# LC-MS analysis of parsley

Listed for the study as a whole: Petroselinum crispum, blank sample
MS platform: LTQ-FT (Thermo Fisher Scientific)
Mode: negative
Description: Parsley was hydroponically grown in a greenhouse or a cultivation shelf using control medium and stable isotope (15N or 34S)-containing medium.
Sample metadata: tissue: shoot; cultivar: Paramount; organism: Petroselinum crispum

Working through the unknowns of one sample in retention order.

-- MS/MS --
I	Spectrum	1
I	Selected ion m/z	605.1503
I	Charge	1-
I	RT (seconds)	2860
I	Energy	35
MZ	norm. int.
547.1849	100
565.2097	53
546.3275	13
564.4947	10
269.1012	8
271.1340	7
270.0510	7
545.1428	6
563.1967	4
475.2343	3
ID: Ion formula probably C28H29O15-. This scan alone may not settle the call. Some main peaks are unassigned, so the spectrum may be mixed.

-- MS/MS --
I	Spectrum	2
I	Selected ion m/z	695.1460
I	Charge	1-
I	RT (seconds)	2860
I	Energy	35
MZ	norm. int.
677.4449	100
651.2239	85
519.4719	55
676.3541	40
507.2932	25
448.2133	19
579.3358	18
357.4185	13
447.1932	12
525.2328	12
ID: Ion formula probably C30H31O19-. Some main peaks are unassigned, so the spectrum may be mixed.

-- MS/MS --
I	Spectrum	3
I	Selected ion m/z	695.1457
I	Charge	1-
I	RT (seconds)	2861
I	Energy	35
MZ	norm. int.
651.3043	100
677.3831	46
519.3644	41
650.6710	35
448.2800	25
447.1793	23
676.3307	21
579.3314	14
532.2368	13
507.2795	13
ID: Ion formula probably C30H31O19-. This scan alone may not settle the call. Some main peaks are unassigned, so the spectrum may be mixed.

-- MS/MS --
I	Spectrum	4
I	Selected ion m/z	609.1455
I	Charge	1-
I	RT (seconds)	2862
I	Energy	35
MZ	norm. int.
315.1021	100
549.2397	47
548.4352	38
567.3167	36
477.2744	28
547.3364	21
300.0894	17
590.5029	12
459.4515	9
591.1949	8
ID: Ion formula probably C27H29O16-. Some main peaks are unassigned, so the spectrum may be mixed.

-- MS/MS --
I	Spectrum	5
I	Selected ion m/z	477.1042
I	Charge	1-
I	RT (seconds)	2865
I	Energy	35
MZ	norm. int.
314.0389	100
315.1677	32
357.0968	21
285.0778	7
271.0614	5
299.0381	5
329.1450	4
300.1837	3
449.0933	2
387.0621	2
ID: Ion formula probably C22H21O12-. This scan alone may not settle the call. Some main peaks are unassigned, so the spectrum may be mixed.

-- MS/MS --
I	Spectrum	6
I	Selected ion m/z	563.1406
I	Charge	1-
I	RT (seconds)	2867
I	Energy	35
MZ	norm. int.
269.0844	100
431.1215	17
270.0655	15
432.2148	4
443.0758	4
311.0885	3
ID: Ion formula probably C26H27O14-.

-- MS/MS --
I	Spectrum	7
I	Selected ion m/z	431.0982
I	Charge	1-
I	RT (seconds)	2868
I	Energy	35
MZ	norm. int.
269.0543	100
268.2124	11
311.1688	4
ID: Ion formula probably C21H19O10-. This scan alone may not settle the call. Some main peaks are unassigned, so the spectrum may be mixed.

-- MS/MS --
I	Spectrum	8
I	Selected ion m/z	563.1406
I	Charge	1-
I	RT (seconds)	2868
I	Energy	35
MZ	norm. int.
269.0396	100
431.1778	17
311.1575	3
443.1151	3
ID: Ion formula probably C26H27O14-. (p = 0.63)
